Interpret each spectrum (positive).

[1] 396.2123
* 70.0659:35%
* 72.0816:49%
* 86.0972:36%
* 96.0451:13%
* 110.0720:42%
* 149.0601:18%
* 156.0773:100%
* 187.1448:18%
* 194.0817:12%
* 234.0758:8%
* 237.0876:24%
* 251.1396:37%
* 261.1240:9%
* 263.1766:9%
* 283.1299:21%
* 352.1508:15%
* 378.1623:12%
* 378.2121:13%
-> Formula candidates: C19H30N3O6+ 0.55. If right, neutral C19H29N3O6, [M+H]+. Assuming C19H30N3O6+: fragment formulas: 352.1508 C16H22N3O6+, 283.1299 C13H19N2O5+, 263.1766 C15H23N2O2+, 261.1240 C14H17N2O3+, 251.1396 C13H19N2O3+, 237.0876 C11H13N2O4+, 194.0817 C10H12NO3+, 187.1448 C9H19N2O2+, 156.0773 C6H10N3O2+, 149.0601 C9H9O2+, 110.0720 C5H8N3+, 96.0451 C5H6NO+, 86.0972 C5H12N+, 72.0816 C4H10N+, 70.0659 C4H8N+. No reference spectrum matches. RT = 6.9 min

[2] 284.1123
* 86.0608:23% = C4H8NO+
* 99.0811:36% = C6H11O+
* 112.0763:40% = C6H10NO+
* 119.0496:13% = C8H7O+
* 126.0555:66% = C6H8NO2+
* 135.0917:30%
* 137.0602:16% = C8H9O2+
* 141.0915:57% = C8H13O2+
* 147.0809:57% = C10H11O+
* 163.0758:26% = C10H11O2+
* 177.1028:69%
* 195.1132:100%
* 206.1181:18% = C12H16NO2+ (loss of CH2O4)
* 213.1240:19%
* 248.1289:23%
* 266.1043:14% = C13H16NO5+ (loss of H2O)
* 266.1388:80%
* 267.1366:13%
-> Best ion formula, uncertain: C13H18NO6+. This ion alone may not settle the call. Estimated probability 0.64. RT = 6.8 min

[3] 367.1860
* 70.0660:24% = C4H8N+
* 86.0972:19% = C5H12N+
* 110.0720:12%
* 112.1128:10% = C7H14N+
* 123.0446:18% = C7H7O2+
* 153.0551:21% = C8H9O3+
* 156.0773:18%
* 158.1181:100% = C8H16NO2+
* 206.0819:32% = C11H12NO3+
* 210.1131:9% = C11H16NO3+
* 215.1400:7% = C10H19N2O3+
* 227.1397:17% = C11H19N2O3+
* 235.0722:16% = C11H11N2O4+
* 332.1137:47%
* 349.1391:22%
* 350.1247:13%
* 350.1718:10%
* 367.1881:19% = precursor
-> Ion C18H27N2O6+, likely [M+H]+ of C18H26N2O6; structure open. Estimated probability 0.84. RT = 6.8 min

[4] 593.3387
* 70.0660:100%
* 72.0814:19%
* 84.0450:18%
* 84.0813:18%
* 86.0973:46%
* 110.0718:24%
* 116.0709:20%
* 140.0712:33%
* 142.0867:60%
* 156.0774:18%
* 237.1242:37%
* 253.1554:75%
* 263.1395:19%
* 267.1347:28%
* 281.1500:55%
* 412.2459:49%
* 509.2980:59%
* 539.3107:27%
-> Precursor loses 3 H2O to 539.3107. By mass alone: 156.0774 C6H10N3O2+, 142.0867 C7H12NO2+, 140.0712 C7H10NO2+, 116.0709 C5H10NO2+, 110.0718 C5H8N3+, 86.0973 C5H12N+, 84.0813 C5H10N+, 84.0450 C4H6NO+, 72.0814 C4H10N+, 70.0660 C4H8N+. Possible markers: 110.0718 (histidine immonium), 86.0973 (leucine or isoleucine immonium), 84.0813 (lysine or pipecolate immonium). Formula candidates: C26H49N4O11+ 0.10. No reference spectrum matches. RT = 6.9 min

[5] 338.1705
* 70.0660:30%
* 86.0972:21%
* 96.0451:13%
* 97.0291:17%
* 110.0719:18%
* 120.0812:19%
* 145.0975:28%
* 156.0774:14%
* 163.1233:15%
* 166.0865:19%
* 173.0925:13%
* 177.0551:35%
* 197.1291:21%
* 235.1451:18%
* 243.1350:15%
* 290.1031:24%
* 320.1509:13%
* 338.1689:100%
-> By mass alone: 173.0925 C7H13N2O3+, 163.1233 C10H15N2+, 156.0774 C6H10N3O2+, 145.0975 C6H13N2O2+, 120.0812 C8H10N+, 110.0719 C5H8N3+, 97.0291 C5H5O2+, 96.0451 C5H6NO+, 86.0972 C5H12N+, 70.0660 C4H8N+. Possible markers: 120.0812 (phenylalanine immonium), 110.0719 (histidine immonium), 86.0972 (leucine or isoleucine immonium). Formula candidates: C16H24N3O5+ 0.43. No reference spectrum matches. RT = 6.9 min

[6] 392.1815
* 70.0659:62% = C4H8N+
* 84.0816:3%
* 86.0972:5% = C5H12N+
* 110.0719:4% = C5H8N3+
* 116.0713:12% = C5H10NO2+
* 120.0813:27% = C8H10N+
* 121.0290:8% = C7H5O2+
* 130.0868:11% = C6H12NO2+
* 132.0661:3%
* 148.0612:3%
* 156.0775:5% = C6H10N3O2+
* 217.1344:13% = C13H17N2O+
* 227.1028:4% = C10H15N2O4+
* 245.1133:100% = C10H17N2O5+
* 249.1242:8% = C13H17N2O3+
* 304.1777:5%
* 356.1514:4%
* 374.1628:5%
-> Ion C19H26N3O6+, likely [M+H]+ of C19H25N3O6; structure open. Estimated probability 0.75. RT = 6.9 min.
Structure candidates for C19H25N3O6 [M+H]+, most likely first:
  Pro-Phe-Glu, O=C(O)CCC(NC(=O)C(Cc1ccccc1)NC(=O)C1CCCN1)C(=O)O: 0.09
  Pro-Glu-Phe, O=C(O)CCC(NC(=O)C1CCCN1)C(=O)NC(Cc1ccccc1)C(=O)O: 0.09
  COC(=O)C(CC(=O)O)NC(=O)C1CCCN1C(=O)C(N)Cc1ccccc1 (in silico): 0.03
  other: 0.79

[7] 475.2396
* 70.0659:80% = C4H8N+
* 72.0816:42% = C4H10N+
* 84.0814:12% = C5H10N+
* 86.0972:100% = C5H12N+
* 110.0716:18% = C5H8N3+
* 116.0710:17% = C5H10NO2+
* 130.0867:25% = C6H12NO2+
* 144.1023:35% = C7H14NO2+
* 169.1347:15% = C9H17N2O+
* 187.1081:17% = C8H15N2O3+
* 201.1241:32% = C9H17N2O3+
* 213.1242:30% = C10H17N2O3+
* 229.1185:17% = C10H17N2O4+
* 229.1559:15% = C11H21N2O3+
* 279.1352:14% = C14H19N2O4+
* 376.1868:18% = C16H28N2O8+•
* 397.1417:38%
* 457.1596:33%
-> Best ion formula, uncertain: C20H35N4O9+. The call may need more than this one scan. Estimated probability 0.55. RT = 6.9 min

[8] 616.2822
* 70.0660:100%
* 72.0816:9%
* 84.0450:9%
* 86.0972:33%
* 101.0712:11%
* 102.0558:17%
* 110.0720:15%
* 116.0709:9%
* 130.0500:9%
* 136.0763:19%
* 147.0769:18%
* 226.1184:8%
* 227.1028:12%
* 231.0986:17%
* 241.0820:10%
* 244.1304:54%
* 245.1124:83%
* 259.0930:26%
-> By mass alone: 147.0769 C5H11N2O3+, 136.0763 C8H10NO+, 130.0500 C5H8NO3+, 116.0709 C5H10NO2+, 110.0720 C5H8N3+, 102.0558 C4H8NO2+, 101.0712 C4H9N2O+, 86.0972 C5H12N+, 84.0450 C4H6NO+, 72.0816 C4H10N+, 70.0660 C4H8N+. Possible markers: 136.0763 (tyrosine immonium), 86.0972 (leucine or isoleucine immonium), 70.0660 (proline immonium). No formula scored well. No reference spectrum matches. RT = 6.8 min

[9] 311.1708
* 70.0660:23% = C4H8N+
* 72.0817:6% = C4H10N+
* 86.0972:14% = C5H12N+
* 110.0719:36% = C5H8N3+
* 116.0713:10% = C5H10NO2+
* 136.0762:9% = C8H10NO+
* 150.0555:16% = C8H8NO2+
* 152.0824:100% = C7H10N3O+
* 154.0867:18%
* 169.1342:23% = C9H17N2O+
* 178.0859:6%
* 180.0776:69% = C8H10N3O2+
* 196.0974:19% = C10H14NO3+
* 197.1290:10% = C10H17N2O2+
* 245.1075:7%
* 265.1544:6%
* 293.1172:7%
* 293.1539:13%
-> Best ion formula, uncertain: C14H23N4O4+. This ion alone may not settle the call. Estimated probability 0.71. RT = 6.9 min

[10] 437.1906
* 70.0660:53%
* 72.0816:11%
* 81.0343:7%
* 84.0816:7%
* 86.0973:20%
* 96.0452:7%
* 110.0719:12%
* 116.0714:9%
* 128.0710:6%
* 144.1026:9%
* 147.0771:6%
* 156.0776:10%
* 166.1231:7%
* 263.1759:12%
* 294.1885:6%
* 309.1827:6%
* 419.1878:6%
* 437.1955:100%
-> By mass alone: 166.1231 C10H16NO+, 156.0776 C6H10N3O2+, 147.0771 C5H11N2O3+, 144.1026 C7H14NO2+, 128.0710 C6H10NO2+, 116.0714 C5H10NO2+, 110.0719 C5H8N3+, 96.0452 C5H6NO+, 86.0973 C5H12N+, 84.0816 C5H10N+, 81.0343 C5H5O+, 72.0816 C4H10N+, 70.0660 C4H8N+. Possible markers: 110.0719 (histidine immonium), 86.0973 (leucine or isoleucine immonium), 70.0660 (proline immonium). No formula scored well. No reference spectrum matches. RT = 6.9 min

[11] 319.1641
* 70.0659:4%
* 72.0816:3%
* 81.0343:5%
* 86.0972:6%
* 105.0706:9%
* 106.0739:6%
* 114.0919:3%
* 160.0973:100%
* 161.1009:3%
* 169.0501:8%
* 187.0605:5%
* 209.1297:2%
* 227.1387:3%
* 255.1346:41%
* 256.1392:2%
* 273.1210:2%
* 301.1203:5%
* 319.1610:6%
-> By mass alone: 160.0973 C7H14NO3+, 105.0706 C8H9+, 86.0972 C5H12N+, 81.0343 C5H5O+. Formula candidates: C17H23N2O4+ 0.14. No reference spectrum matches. RT = 6.9 min

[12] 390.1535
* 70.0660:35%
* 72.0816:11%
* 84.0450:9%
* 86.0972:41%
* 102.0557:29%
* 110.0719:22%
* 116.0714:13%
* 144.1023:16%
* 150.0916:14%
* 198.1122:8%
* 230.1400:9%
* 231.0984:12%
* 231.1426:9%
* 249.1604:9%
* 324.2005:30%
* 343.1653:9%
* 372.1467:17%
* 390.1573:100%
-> By mass alone: 150.0916 C9H12NO+, 144.1023 C7H14NO2+, 116.0714 C5H10NO2+, 110.0719 C5H8N3+, 102.0557 C4H8NO2+, 86.0972 C5H12N+, 84.0450 C4H6NO+, 72.0816 C4H10N+, 70.0660 C4H8N+. Possible markers: 110.0719 (histidine immonium), 86.0972 (leucine or isoleucine immonium), 84.0450 (glutamate or glutamine fragment). No formula scored well. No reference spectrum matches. RT = 6.9 min

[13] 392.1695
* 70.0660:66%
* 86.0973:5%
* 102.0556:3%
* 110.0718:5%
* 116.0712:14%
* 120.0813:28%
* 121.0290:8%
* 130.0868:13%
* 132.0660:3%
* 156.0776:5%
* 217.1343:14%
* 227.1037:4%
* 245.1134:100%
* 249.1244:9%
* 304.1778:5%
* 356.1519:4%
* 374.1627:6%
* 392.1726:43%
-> By mass alone: 156.0776 C6H10N3O2+, 130.0868 C6H12NO2+, 120.0813 C8H10N+, 116.0712 C5H10NO2+, 86.0973 C5H12N+, 70.0660 C4H8N+. Possible markers: 120.0813 (phenylalanine immonium), 70.0660 (proline immonium). No formula scored well. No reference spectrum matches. RT = 6.9 min

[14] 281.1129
* 69.0706:18% = C5H9+
* 70.0296:22% = C3H4NO+
* 70.0659:11% = C4H8N+
* 72.0814:6% = C4H10N+
* 74.0245:6% = C2H4NO2+
* 81.0342:7% = C5H5O+
* 86.0970:8% = C5H12N+
* 88.0401:11% = C3H6NO2+
* 90.0557:34% = C3H8NO2+
* 96.0451:100% = C5H6NO+
* 98.0605:7% = C5H8NO+
* 110.0607:34% = C6H8NO+
* 120.0813:57% = C8H10N+
* 166.0868:37% = C9H12NO2+
* 235.1091:31% = C12H15N2O3+ (loss of CH2O2)
* 235.1448:26%
* 263.1073:10%
* 263.1404:11%
-> [M+H]+ of C13H16N2O5; a weak lead is Asp-Phe, NC(CC(=O)O)C(=O)NC(Cc1ccccc1)C(=O)O or something close to it. Estimated probability 0.61. RT = 6.9 min.
Structure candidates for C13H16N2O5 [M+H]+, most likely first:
  Asp-Phe, NC(CC(=O)O)C(=O)NC(Cc1ccccc1)C(=O)O: 0.61
  beta-aspartyl-phenylalanine, NC(CC(=O)NC(Cc1ccccc1)C(=O)O)C(=O)O: 0.12
  H-phe-asp-oh, NC(Cc1ccccc1)C(=O)NC(CC(=O)O)C(=O)O: 0.07
  other: 0.20

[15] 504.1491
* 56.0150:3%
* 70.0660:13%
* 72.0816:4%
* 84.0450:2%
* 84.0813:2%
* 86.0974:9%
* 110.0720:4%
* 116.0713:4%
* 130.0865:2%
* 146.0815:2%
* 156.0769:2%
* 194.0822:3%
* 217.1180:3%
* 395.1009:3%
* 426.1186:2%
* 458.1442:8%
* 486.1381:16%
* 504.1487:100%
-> By mass alone: 146.0815 C6H12NO3+, 130.0865 C6H12NO2+, 116.0713 C5H10NO2+, 110.0720 C5H8N3+, 86.0974 C5H12N+, 84.0813 C5H10N+, 84.0450 C4H6NO+, 72.0816 C4H10N+, 70.0660 C4H8N+. Possible markers: 110.0720 (histidine immonium), 86.0974 (leucine or isoleucine immonium), 70.0660 (proline immonium). Formula candidates: C22H27NNaO11+ 0.28. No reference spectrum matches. RT = 6.9 min

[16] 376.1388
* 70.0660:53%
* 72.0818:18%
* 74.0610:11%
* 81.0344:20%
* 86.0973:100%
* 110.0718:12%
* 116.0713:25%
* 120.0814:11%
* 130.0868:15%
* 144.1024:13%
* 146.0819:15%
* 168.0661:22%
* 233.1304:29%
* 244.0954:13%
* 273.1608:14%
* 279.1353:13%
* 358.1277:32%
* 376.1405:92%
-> By mass alone: 168.0661 C8H10NO3+, 146.0819 C6H12NO3+, 144.1024 C7H14NO2+, 130.0868 C6H12NO2+, 120.0814 C8H10N+, 116.0713 C5H10NO2+, 110.0718 C5H8N3+, 86.0973 C5H12N+, 81.0344 C5H5O+, 74.0610 C3H8NO+, 70.0660 C4H8N+. Possible markers: 86.0973 (leucine or isoleucine immonium), 70.0660 (proline immonium). No formula scored well. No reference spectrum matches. RT = 6.9 min

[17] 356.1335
* 70.0660:67% = C4H8N+
* 72.0816:12% = C4H10N+
* 86.0972:28% = C5H12N+
* 96.0451:8% = C5H6NO+
* 97.0292:14% = C5H5O2+
* 110.0720:11%
* 114.0556:17% = C5H8NO2+
* 116.0710:10% = C5H10NO2+
* 130.0870:15% = C6H12NO2+
* 165.1029:9%
* 173.0929:9%
* 197.1290:10%
* 212.0923:31% = C10H14NO4+
* 224.0923:12% = C11H14NO4+
* 290.1035:57% = C15H16NO5+ (loss of CH6O3)
* 320.1158:15%
* 338.1246:100% = C16H20NO7+ (loss of H2O)
* 338.1660:8%
-> Best ion formula, uncertain: C16H22NO8+. Estimated probability 0.52. RT = 6.9 min

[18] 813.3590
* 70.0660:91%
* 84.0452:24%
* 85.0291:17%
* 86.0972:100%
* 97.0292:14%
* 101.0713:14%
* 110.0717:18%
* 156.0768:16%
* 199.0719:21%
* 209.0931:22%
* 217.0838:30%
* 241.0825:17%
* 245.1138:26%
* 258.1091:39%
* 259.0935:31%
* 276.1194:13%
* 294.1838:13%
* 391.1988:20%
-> By mass alone: 110.0717 C5H8N3+, 101.0713 C4H9N2O+, 97.0292 C5H5O2+, 86.0972 C5H12N+, 85.0291 C4H5O2+, 84.0452 C4H6NO+. Possible markers: 110.0717 (histidine immonium), 86.0972 (leucine or isoleucine immonium), 84.0452 (glutamate or glutamine fragment). No formula scored well. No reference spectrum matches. RT = 6.9 min

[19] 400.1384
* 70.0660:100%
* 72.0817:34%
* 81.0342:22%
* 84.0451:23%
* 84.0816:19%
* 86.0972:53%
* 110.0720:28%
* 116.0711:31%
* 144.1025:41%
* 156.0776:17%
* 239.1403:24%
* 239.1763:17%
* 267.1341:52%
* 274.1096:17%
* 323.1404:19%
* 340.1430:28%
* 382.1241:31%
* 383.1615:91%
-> By mass alone: 156.0776 C6H10N3O2+, 144.1025 C7H14NO2+, 116.0711 C5H10NO2+, 110.0720 C5H8N3+, 86.0972 C5H12N+, 84.0816 C5H10N+, 84.0451 C4H6NO+, 81.0342 C5H5O+, 72.0817 C4H10N+, 70.0660 C4H8N+. Possible markers: 110.0720 (histidine immonium), 86.0972 (leucine or isoleucine immonium), 84.0816 (lysine or pipecolate immonium). No formula scored well. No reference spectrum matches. RT = 6.9 min

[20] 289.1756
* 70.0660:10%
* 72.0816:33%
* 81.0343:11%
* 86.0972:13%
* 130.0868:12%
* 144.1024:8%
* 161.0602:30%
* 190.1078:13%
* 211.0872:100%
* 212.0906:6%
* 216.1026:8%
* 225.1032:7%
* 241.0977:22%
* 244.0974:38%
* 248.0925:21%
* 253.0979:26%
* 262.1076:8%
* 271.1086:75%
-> Ion formula C13H25N2O5+; adduct and structure open. A better scan would help confirm this. RT = 6.9 min

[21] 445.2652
* 70.0659:48% = C4H8N+
* 72.0816:47% = C4H10N+
* 86.0972:100% = C5H12N+
* 110.0721:16% = C5H8N3+
* 116.0713:25% = C5H10NO2+
* 130.0867:14% = C6H12NO2+
* 158.1184:21% = C8H16NO2+
* 171.1502:32% = C9H19N2O+
* 181.0982:16% = C9H13N2O2+
* 199.1447:29% = C10H19N2O2+
* 201.1239:21% = C9H17N2O3+
* 210.1130:18% = C11H16NO3+
* 217.1191:14% = C9H17N2O4+
* 229.1187:13% = C10H17N2O4+
* 247.1294:16% = C10H19N2O5+
* 313.1418:13% = C14H21N2O6+
* 367.1302:19%
* 427.1441:20%
-> Best ion formula, uncertain: C20H37N4O7+. Estimated probability 0.70. RT = 6.8 min.
Structure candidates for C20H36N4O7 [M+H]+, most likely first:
  CCC(C)C(NC(=O)C(NC(=O)C(N)C(C)C)C(C)C)C(=O)NC(CC(=O)O)C(=O)O: 0.11
  other: 0.89

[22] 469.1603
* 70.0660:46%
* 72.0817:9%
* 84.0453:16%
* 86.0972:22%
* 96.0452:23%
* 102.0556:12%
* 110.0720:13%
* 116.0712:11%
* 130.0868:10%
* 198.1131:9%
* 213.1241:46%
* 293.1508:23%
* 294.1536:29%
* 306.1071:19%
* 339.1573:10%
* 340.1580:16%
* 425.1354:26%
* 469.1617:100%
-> By mass alone: 130.0868 C6H12NO2+, 116.0712 C5H10NO2+, 110.0720 C5H8N3+, 102.0556 C4H8NO2+, 96.0452 C5H6NO+, 86.0972 C5H12N+, 84.0453 C4H6NO+, 70.0660 C4H8N+. Possible markers: 110.0720 (histidine immonium), 86.0972 (leucine or isoleucine immonium), 84.0453 (glutamate or glutamine fragment). No formula scored well. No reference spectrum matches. RT = 6.9 min

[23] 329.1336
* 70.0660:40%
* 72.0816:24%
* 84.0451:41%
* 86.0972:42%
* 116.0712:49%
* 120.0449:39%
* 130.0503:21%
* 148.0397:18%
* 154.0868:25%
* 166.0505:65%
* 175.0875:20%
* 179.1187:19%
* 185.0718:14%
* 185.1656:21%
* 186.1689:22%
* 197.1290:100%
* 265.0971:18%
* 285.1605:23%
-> By mass alone: 154.0868 C8H12NO2+, 130.0503 C5H8NO3+, 116.0712 C5H10NO2+, 86.0972 C5H12N+, 84.0451 C4H6NO+, 72.0816 C4H10N+, 70.0660 C4H8N+. Possible markers: 86.0972 (leucine or isoleucine immonium), 84.0451 (glutamate or glutamine fragment), 70.0660 (proline immonium). Formula candidates: C14H21N2O7+ 0.36. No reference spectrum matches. RT = 6.9 min

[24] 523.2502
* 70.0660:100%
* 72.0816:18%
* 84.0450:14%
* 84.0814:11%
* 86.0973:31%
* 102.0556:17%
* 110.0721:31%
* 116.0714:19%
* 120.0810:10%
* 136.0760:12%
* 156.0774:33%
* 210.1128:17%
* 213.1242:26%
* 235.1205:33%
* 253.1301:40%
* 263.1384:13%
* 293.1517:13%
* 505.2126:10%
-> By mass alone: 156.0774 C6H10N3O2+, 136.0760 C8H10NO+, 120.0810 C8H10N+, 116.0714 C5H10NO2+, 110.0721 C5H8N3+, 102.0556 C4H8NO2+, 86.0973 C5H12N+, 84.0814 C5H10N+, 84.0450 C4H6NO+, 72.0816 C4H10N+, 70.0660 C4H8N+. Possible markers: 110.0721 (histidine immonium), 86.0973 (leucine or isoleucine immonium), 70.0660 (proline immonium). No formula scored well. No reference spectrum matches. RT = 6.8 min

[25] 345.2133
* 70.0659:20% = C4H8N+
* 72.0816:24% = C4H10N+
* 86.0972:87% = C5H12N+
* 97.0291:72% = C5H5O2+
* 109.0291:13% = C6H5O2+
* 183.1135:63% = C9H15N2O2+
* 197.1292:15% = C10H17N2O2+
* 201.1239:100% = C9H17N2O3+
* 211.1083:24% = C10H15N2O3+
* 213.1239:18% = C10H17N2O3+
* 215.1037:13% = C9H15N2O4+
* 225.1239:29% = C11H17N2O3+
* 232.1297:16% = C9H18N3O4+
* 239.1398:16% = C12H19N2O3+
* 263.1395:21% = C14H19N2O3+ (loss of CH10N2O2)
* 267.1346:36% = C13H19N2O4+ (loss of C2H10N2O)
* 297.1460:13%
* 309.1460:22%
-> Best ion formula, uncertain: C15H29N4O5+. A better scan would help confirm this. Estimated probability 0.70. RT = 6.9 min.
Structure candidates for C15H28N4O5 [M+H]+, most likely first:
  Val-Asn-Ile, CCC(C)C(NC(=O)C(CC(N)=O)NC(=O)C(N)C(C)C)C(=O)O: 0.13
  Val-Asn-Leu, CC(C)CC(NC(=O)C(CC(N)=O)NC(=O)C(N)C(C)C)C(=O)O: 0.05
  other: 0.82

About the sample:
Source given for the study: cereal vinegar sediment (food)
Acquired on: Q Exactive HF-X
Extract: 80% methanol
Material: cereal vinegar sediment
Method: positive mode, HSS T3, Q Exactive HF-X
Study: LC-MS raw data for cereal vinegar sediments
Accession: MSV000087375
